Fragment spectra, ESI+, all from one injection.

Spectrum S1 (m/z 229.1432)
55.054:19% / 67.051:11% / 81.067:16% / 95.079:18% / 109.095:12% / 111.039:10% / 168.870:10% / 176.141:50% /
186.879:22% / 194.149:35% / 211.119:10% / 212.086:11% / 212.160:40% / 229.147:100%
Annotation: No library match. No confident formula. By mass alone: 55.054 C4H7+. Eluted at 0.2 min.

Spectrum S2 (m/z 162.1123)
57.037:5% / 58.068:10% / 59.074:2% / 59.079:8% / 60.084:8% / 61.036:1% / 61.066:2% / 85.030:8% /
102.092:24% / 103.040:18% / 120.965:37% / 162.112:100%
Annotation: Composition C7H16NO3+; not identified further. Eluted at 0.4 min.

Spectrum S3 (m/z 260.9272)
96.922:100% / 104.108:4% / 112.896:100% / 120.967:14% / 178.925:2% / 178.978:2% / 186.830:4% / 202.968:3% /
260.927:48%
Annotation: Likely inorganic or metal-containing ion. Confidence 0.80. Eluted at 0.4 min.

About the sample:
Source: Rattus norvegicus
Study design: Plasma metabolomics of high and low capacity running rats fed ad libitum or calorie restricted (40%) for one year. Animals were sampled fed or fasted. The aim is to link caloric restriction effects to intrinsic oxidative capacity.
Treatment: caloric restriction 40%
Feeding state: Fed
Time: 52 weeks of diet
Method: reversed phase LC-QTOF
Genotype: low capacity runner
Material: plasma
Dataset: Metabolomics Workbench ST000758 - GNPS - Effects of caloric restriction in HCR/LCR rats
